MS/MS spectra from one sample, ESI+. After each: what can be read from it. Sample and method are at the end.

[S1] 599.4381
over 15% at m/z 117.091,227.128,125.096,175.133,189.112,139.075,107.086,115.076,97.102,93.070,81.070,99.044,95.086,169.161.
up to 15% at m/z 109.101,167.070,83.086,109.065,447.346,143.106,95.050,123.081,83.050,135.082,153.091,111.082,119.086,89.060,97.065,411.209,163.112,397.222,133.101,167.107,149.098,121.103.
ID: [M+H]+ of C30H62O11; probably PPG (10), CC(O)COC(C)COC(C)COC(C)COC(C)COC(C)COC(C)COC(C)COC(C)COC(C)CO or a near isomer. Likely class: Organooxygen compounds. This scan alone may not settle the call. Estimated probability 0.89. Retention time: 4.5 min.
Possible structures for C30H62O11 [M+H]+ (probability): PPG (10), CC(O)COC(C)COC(C)COC(C)COC(C)COC(C)COC(C)COC(C)COC(C)COC(C)CO, p=0.46; CC(O)COC(C)COC(C)COC(C)COC(C)COCC(C)OCC(C)OCC(C)OCC(C)OCC(C)O, p=0.08; something else, p=0.46
Peaks: 227.128 = C12H19O4+; 189.112 = C9H17O4+; 175.133 = C9H19O3+; 167.107 = C10H15O2+; 167.070 = C9H11O3+; 163.112 = C11H15O+; 153.091 = C9H13O2+; 143.106 = C8H15O2+; 139.075 = C8H11O2+; 133.101 = C10H13+; 125.096 = C8H13O+; 123.081 = C8H11O+; 119.086 = C9H11+; 117.091 = C6H13O2+; 115.076 = C6H11O2+; 109.101 = C8H13+; 109.065 = C7H9O+; 107.086 = C8H11+; 99.044 = C5H7O2+; 97.102 = C7H13+; 97.065 = C6H9O+; 95.086 = C7H11+; 95.050 = C6H7O+; 93.070 = C7H9+; 89.060 = C4H9O2+; 83.086 = C6H11+; 83.050 = C5H7O+; 81.070 = C6H9+

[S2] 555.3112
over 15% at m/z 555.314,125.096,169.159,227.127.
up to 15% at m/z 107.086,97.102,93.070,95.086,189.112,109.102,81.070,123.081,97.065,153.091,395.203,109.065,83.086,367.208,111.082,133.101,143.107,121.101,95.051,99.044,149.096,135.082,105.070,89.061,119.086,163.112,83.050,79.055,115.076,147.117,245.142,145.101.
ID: Tentative composition C27H48NaO10+. Retention time: 4.5 min.
Peaks: 555.314 = precursor; 395.203 = C19H32NaO7+ loss of C8H16O3; 367.208 = C18H32NaO6+ loss of C9H16O4; 227.127 = C12H19O4+; 189.112 = C9H17O4+; 169.159 = C11H21O+; 163.112 = C11H15O+; 153.091 = C9H13O2+; 149.096 = C10H13O+; 147.117 = C11H15+; 145.101 = C11H13+; 143.107 = C8H15O2+; 133.101 = C10H13+; 125.096 = C8H13O+; 123.081 = C8H11O+; 121.101 = C9H13+; 119.086 = C9H11+; 115.076 = C6H11O2+; 109.102 = C8H13+; 109.065 = C7H9O+; 107.086 = C8H11+; 105.070 = C8H9+; 99.044 = C5H7O2+; 97.102 = C7H13+; 97.065 = C6H9O+; 95.086 = C7H11+; 93.070 = C7H9+; 83.086 = C6H11+; 81.070 = C6H9+; 79.055 = C6H7+

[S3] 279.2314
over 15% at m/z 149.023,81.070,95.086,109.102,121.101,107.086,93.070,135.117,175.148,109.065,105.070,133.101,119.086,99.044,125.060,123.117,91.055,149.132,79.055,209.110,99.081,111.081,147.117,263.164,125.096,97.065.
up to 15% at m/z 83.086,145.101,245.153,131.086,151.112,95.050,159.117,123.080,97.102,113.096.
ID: The ion is C18H31O2+. Likely class: Fatty Acyls. Estimated probability 1.00. Retention time: 4.5 min.
Peaks: 175.148 = C13H19+ loss of C5H12O2; 151.112 = C10H15O+ loss of C8H16O; 149.132 = C11H17+ loss of C7H14O2; 147.117 = C11H15+ loss of C7H16O2; 145.101 = C11H13+ loss of C7H18O2; 135.117 = C10H15+ loss of C8H16O2; 133.101 = C10H13+ loss of C8H18O2; 131.086 = C10H11+ loss of C8H20O2; 125.096 = C8H13O+ loss of C10H18O; 125.060 = C7H9O2+ loss of C11H22; 123.117 = C9H15+ loss of C9H16O2; 123.080 = C8H11O+ loss of C10H20O; 121.101 = C9H13+ loss of C9H18O2; 119.086 = C9H11+ loss of C9H20O2; 113.096 = C7H13O+ loss of C11H18O; 111.081 = C7H11O+ loss of C11H20O; 109.102 = C8H13+ loss of C10H18O2; 109.065 = C7H9O+ loss of C11H22O; 107.086 = C8H11+ loss of C10H20O2; 105.070 = C8H9+ loss of C10H22O2; 99.081 = C6H11O+ loss of C12H20O; 99.044 = C5H7O2+ loss of C13H24; 97.102 = C7H13+ loss of C11H18O2; 97.065 = C6H9O+ loss of C12H22O; 95.086 = C7H11+ loss of C11H20O2; 95.050 = C6H7O+ loss of C12H24O; 93.070 = C7H9+ loss of C11H22O2; 91.055 = C7H7+ loss of C11H24O2; 83.086 = C6H11+ loss of C12H20O2; 81.070 = C6H9+ loss of C12H22O2; 79.055 = C6H7+

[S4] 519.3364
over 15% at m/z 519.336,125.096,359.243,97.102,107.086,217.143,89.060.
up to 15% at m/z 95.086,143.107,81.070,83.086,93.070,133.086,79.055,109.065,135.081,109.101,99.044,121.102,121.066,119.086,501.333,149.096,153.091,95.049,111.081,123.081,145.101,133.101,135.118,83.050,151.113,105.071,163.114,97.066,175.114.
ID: Low-mass fragments fit 149.096 C10H13O+, 145.101 C11H13+, 133.101 C10H13+, 125.096 C8H13O+, 123.081 C8H11O+, 121.102 C9H13+, 121.066 C8H9O+, 119.086 C9H11+, 111.081 C7H11O+, 109.101 C8H13+, 109.065 C7H9O+, 107.086 C8H11+, 99.044 C5H7O2+, 97.102 C7H13+, 95.086 C7H11+, 95.049 C6H7O+, 93.070 C7H9+, 89.060 C4H9O2+, 83.086 C6H11+, 81.070 C6H9+, 79.055 C6H7+. Possible markers: 89.060 (polyethylene glycol unit). Retention time: 4.5 min.

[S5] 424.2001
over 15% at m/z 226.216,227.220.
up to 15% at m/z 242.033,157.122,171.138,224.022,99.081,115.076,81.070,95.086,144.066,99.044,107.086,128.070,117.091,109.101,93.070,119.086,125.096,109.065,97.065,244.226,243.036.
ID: [M+H]+ of C18H33NO8S; a weak lead is 4-[2-(dodecanoylamino)ethoxy]-4-oxo-3-sulfobutanoic acid, CCCCCCCCCCCC(=O)NCCOC(=O)C(CC(=O)O)S(=O)(=O)O or something close to it. Estimated probability 0.50. Retention time: 4.5 min.
Possible structures for C18H33NO8S [M+H]+ (probability): 4-[2-(dodecanoylamino)ethoxy]-4-oxo-3-sulfobutanoic acid, CCCCCCCCCCCC(=O)NCCOC(=O)C(CC(=O)O)S(=O)(=O)O, p=0.18; 4-[2-(dodecanoylamino)ethoxy]-4-oxo-2-sulfobutanoic acid, CCCCCCCCCCCC(=O)NCCOC(=O)CC(C(=O)O)S(=O)(=O)O, p=0.10; something else, p=0.72
Peaks: 242.033 = C6H12NO7S+ loss of C12H22O; 226.216 = C14H28NO+ loss of C4H6O7S; 171.138 = C10H19O2+; 157.122 = C9H17O2+

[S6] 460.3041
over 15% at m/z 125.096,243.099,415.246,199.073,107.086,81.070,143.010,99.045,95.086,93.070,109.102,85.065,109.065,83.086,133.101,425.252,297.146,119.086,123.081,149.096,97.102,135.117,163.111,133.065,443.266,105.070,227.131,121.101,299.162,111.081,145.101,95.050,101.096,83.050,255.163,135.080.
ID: Ion C20H47NO8P+, likely [M+NH4]+ of C20H43O8P; structure open. This scan alone may not settle the call. Estimated probability 0.71. Retention time: 4.6 min.
Peaks: 415.246 = C18H40O8P+ loss of C2H7N; 299.162 = C12H28O6P+ loss of C8H19NO2; 243.099 = C8H20O6P+; 199.073 = C6H16O5P+; 163.111 = C11H15O+; 149.096 = C10H13O+; 145.101 = C11H13+; 143.010 = C2H8O5P+; 135.117 = C10H15+; 135.080 = C9H11O+; 133.101 = C10H13+; 133.065 = C9H9O+; 125.096 = C8H13O+; 123.081 = C8H11O+; 121.101 = C9H13+; 119.086 = C9H11+; 111.081 = C7H11O+; 109.102 = C8H13+; 109.065 = C7H9O+; 107.086 = C8H11+; 105.070 = C8H9+; 101.096 = C6H13O+; 99.045 = C5H7O2+; 97.102 = C7H13+; 95.086 = C7H11+; 95.050 = C6H7O+; 93.070 = C7H9+; 85.065 = C5H9O+; 83.086 = C6H11+; 83.050 = C5H7O+; 81.070 = C6H9+

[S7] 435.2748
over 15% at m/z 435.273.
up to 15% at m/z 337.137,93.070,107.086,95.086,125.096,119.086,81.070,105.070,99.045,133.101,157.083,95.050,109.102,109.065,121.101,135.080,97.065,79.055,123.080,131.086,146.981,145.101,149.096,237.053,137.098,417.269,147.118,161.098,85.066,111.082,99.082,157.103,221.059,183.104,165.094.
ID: The ion is C25H39O6+. This scan alone may not settle the call. Estimated probability 0.94. Retention time: 4.6 min.
Peaks: 435.273 = precursor; 149.096 = C10H13O+; 145.101 = C11H13+; 135.080 = C9H11O+; 133.101 = C10H13+; 131.086 = C10H11+; 125.096 = C8H13O+; 123.080 = C8H11O+; 121.101 = C9H13+; 119.086 = C9H11+; 109.102 = C8H13+; 109.065 = C7H9O+; 107.086 = C8H11+; 105.070 = C8H9+; 99.045 = C5H7O2+; 97.065 = C6H9O+; 95.086 = C7H11+; 95.050 = C6H7O+; 93.070 = C7H9+; 81.070 = C6H9+; 79.055 = C6H7+

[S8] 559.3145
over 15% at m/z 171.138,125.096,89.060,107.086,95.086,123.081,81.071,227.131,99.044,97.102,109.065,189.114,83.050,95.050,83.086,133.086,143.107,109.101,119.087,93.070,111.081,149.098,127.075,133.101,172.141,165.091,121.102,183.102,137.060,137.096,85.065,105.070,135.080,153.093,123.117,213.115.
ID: Low-mass fragments fit 137.096 C9H13O+, 133.101 C10H13+, 133.086 C6H13O3+, 123.117 C9H15+, 121.102 C9H13+, 111.081 C7H11O+, 109.101 C8H13+, 109.065 C7H9O+, 107.086 C8H11+, 105.070 C8H9+, 99.044 C5H7O2+, 97.102 C7H13+, 95.086 C7H11+, 95.050 C6H7O+, 93.070 C7H9+, 89.060 C4H9O2+, 85.065 C5H9O+, 83.086 C6H11+, 83.050 C5H7O+, 81.071 C6H9+. Possible markers: 133.086 (polyethylene glycol unit), 89.060 (polyethylene glycol unit). Retention time: 4.6 min.

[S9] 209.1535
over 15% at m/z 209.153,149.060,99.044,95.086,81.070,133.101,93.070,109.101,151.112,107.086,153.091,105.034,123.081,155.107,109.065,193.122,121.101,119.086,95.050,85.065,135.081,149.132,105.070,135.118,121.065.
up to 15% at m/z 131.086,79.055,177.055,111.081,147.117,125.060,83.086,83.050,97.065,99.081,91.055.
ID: Ion C13H21O2+, likely [M+H]+ of C13H20O2; structure open. Estimated probability 0.81. Retention time: 4.6 min.
Possible structures for C13H20O2 [M+H]+ (probability): CC(=O)C=CC12OC1(C)CCCC2(C)C, p=0.06; CC1=CC(=O)CC(C)(C)C1C=CC(C)O, p=0.06; something else, p=0.88
Peaks: 209.153 = precursor; 193.122 = C12H17O2+ loss of CH4; 155.107 = C9H15O2+ loss of C4H6; 153.091 = C9H13O2+ loss of C4H8; 151.112 = C10H15O+ loss of C3H6O; 149.132 = C11H17+ loss of C2H4O2; 147.117 = C11H15+ loss of C2H6O2; 135.081 = C9H11O+ loss of C4H10O; 133.101 = C10H13+ loss of C3H8O2; 131.086 = C10H11+ loss of C3H10O2; 125.060 = C7H9O2+ loss of C6H12; 123.081 = C8H11O+ loss of C5H10O; 121.101 = C9H13+ loss of C4H8O2; 121.065 = C8H9O+ loss of C5H12O; 119.086 = C9H11+ loss of C4H10O2; 111.081 = C7H11O+ loss of C6H10O; 109.101 = C8H13+ loss of C5H8O2; 109.065 = C7H9O+ loss of C6H12O; 107.086 = C8H11+ loss of C5H10O2; 105.070 = C8H9+ loss of C5H12O2; 105.034 = C7H5O+ loss of C6H16O; 99.081 = C6H11O+ loss of C7H10O; 99.044 = C5H7O2+ loss of C8H14; 97.065 = C6H9O+ loss of C7H12O; 95.086 = C7H11+ loss of C6H10O2; 95.050 = C6H7O+ loss of C7H14O; 93.070 = C7H9+ loss of C6H12O2; 91.055 = C7H7+ loss of C6H14O2; 85.065 = C5H9O+ loss of C8H12O; 83.086 = C6H11+ loss of C7H10O2; 83.050 = C5H7O+ loss of C8H14O; 81.070 = C6H9+ loss of C7H12O2; 79.055 = C6H7+ loss of C7H14O2

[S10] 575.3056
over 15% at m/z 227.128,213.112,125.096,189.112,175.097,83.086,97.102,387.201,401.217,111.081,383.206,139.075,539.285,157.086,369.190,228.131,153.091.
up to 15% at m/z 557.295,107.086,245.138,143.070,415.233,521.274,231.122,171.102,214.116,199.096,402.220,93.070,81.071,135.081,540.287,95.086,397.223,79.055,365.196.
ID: Tentative composition C28H47O12+. Retention time: 4.6 min.
Peaks: 557.295 = C28H45O11+ loss of H2O; 539.285 = C28H43O10+ loss of 2 H2O; 521.274 = C28H41O9+ loss of 3 H2O; 415.233 = C21H35O8+ loss of C7H12O4; 401.217 = C20H33O8+ loss of C8H14O4; 397.223 = C21H33O7+ loss of C7H14O5; 387.201 = C19H31O8+ loss of C9H16O4; 383.206 = C20H31O7+ loss of C8H16O5; 369.190 = C19H29O7+; 365.196 = C20H29O6+; 245.138 = C12H21O5+; 231.122 = C11H19O5+; 227.128 = C12H19O4+; 213.112 = C11H17O4+; 199.096 = C10H15O4+; 189.112 = C9H17O4+; 175.097 = C8H15O4+; 171.102 = C9H15O3+; 157.086 = C8H13O3+; 153.091 = C9H13O2+; 143.070 = C7H11O3+; 139.075 = C8H11O2+; 135.081 = C9H11O+; 125.096 = C8H13O+; 111.081 = C7H11O+; 107.086 = C8H11+; 97.102 = C7H13+; 95.086 = C7H11+; 93.070 = C7H9+; 83.086 = C6H11+; 81.071 = C6H9+; 79.055 = C6H7+

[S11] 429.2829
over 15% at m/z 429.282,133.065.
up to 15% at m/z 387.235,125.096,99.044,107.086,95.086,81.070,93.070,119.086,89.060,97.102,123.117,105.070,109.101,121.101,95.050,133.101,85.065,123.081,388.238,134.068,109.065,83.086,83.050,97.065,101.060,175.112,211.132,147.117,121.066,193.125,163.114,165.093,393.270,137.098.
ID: Mass differences fit C3H6 to 387.235. Low-mass fragments fit 147.117 C11H15+, 133.101 C10H13+, 125.096 C8H13O+, 123.117 C9H15+, 121.101 C9H13+, 119.086 C9H11+, 109.101 C8H13+, 109.065 C7H9O+, 107.086 C8H11+, 105.070 C8H9+, 101.060 C5H9O2+, 99.044 C5H7O2+, 97.102 C7H13+, 97.065 C6H9O+, 95.086 C7H11+, 95.050 C6H7O+, 93.070 C7H9+, 89.060 C4H9O2+, 85.065 C5H9O+, 83.086 C6H11+, 83.050 C5H7O+, 81.070 C6H9+. Formula candidates: C23H41O7+ 0.18. Retention time: 4.6 min.

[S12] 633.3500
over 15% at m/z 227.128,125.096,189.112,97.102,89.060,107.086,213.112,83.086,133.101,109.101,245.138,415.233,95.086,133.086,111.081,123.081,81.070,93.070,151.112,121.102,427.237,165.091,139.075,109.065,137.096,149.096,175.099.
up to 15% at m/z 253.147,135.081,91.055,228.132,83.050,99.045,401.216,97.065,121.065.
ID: Low-mass fragments fit 135.081 C9H11O+, 133.101 C10H13+, 133.086 C6H13O3+, 125.096 C8H13O+, 123.081 C8H11O+, 121.102 C9H13+, 121.065 C8H9O+, 111.081 C7H11O+, 109.101 C8H13+, 109.065 C7H9O+, 107.086 C8H11+, 99.045 C5H7O2+, 97.102 C7H13+, 97.065 C6H9O+, 95.086 C7H11+, 93.070 C7H9+, 91.055 C7H7+, 89.060 C4H9O2+, 83.086 C6H11+, 83.050 C5H7O+, 81.070 C6H9+. Possible markers: 133.086 (polyethylene glycol unit), 89.060 (polyethylene glycol unit). Formula candidates: C31H53O13+ 0.21. Retention time: 4.6 min.

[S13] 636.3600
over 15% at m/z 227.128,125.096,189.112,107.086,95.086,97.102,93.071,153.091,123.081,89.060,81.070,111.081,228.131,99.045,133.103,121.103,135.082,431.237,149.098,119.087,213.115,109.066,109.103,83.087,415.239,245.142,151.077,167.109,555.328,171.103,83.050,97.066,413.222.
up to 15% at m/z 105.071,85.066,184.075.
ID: Tentative composition C30H54NO13+. This scan alone may not settle the call. Estimated probability 0.85. Retention time: 4.6 min.
Peaks: 245.142 = C15H19NO2+•; 227.128 = C12H19O4+; 213.115 = C14H15NO+•; 189.112 = C9H17O4+; 184.075 = C12H10NO+; 153.091 = C9H13O2+; 125.096 = C8H13O+; 123.081 = C8H11O+; 111.081 = C7H11O+; 107.086 = C8H11+; 99.045 = C5H7O2+; 97.102 = C7H13+; 95.086 = C7H11+; 93.071 = C7H9+; 89.060 = C4H9O2+; 81.070 = C6H9+

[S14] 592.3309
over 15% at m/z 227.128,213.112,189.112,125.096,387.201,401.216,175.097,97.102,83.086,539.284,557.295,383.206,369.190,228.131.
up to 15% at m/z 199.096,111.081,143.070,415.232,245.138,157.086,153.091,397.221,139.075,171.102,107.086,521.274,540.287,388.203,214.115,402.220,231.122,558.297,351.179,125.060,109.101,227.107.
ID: Tentative composition C28H50NO12+. Retention time: 4.6 min.
Peaks: 557.295 = C28H45O11+ loss of H2O + NH3; 539.284 = C28H43O10+ loss of 2 H2O + NH3; 521.274 = C28H41O9+ loss of H9NO3; 415.232 = C21H35O8+ loss of C7H15NO4; 401.216 = C20H33O8+ loss of C8H17NO4; 397.221 = C21H33O7+ loss of C7H17NO5; 387.201 = C19H31O8+; 383.206 = C20H31O7+; 369.190 = C19H29O7+; 245.138 = C12H21O5+; 231.122 = C11H19O5+; 227.128 = C12H19O4+; 227.107 = C15H15O2+; 213.112 = C11H17O4+; 199.096 = C10H15O4+; 189.112 = C9H17O4+; 175.097 = C8H15O4+; 171.102 = C9H15O3+; 157.086 = C8H13O3+; 153.091 = C9H13O2+; 143.070 = C7H11O3+; 139.075 = C8H11O2+; 125.096 = C8H13O+; 125.060 = C7H9O2+; 111.081 = C7H11O+; 109.101 = C8H13+; 107.086 = C8H11+; 97.102 = C7H13+; 83.086 = C6H11+

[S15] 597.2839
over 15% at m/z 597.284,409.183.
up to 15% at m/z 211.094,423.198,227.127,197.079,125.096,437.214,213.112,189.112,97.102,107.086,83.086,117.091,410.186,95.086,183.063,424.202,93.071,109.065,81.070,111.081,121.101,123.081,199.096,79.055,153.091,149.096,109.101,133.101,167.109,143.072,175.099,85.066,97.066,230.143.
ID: Low-mass fragments fit 149.096 C10H13O+, 133.101 C10H13+, 125.096 C8H13O+, 123.081 C8H11O+, 121.101 C9H13+, 117.091 C6H13O2+, 111.081 C7H11O+, 109.101 C8H13+, 109.065 C7H9O+, 107.086 C8H11+, 97.102 C7H13+, 95.086 C7H11+, 93.071 C7H9+, 83.086 C6H11+, 81.070 C6H9+, 79.055 C6H7+. Retention time: 4.6 min.

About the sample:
Listed for the study as a whole: Homo sapiens, environmental samples
Instrument: Orbitrap (Q-Exactive)
Preparation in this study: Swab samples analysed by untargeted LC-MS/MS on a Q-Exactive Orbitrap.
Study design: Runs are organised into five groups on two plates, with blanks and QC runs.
Material: swab
MassIVE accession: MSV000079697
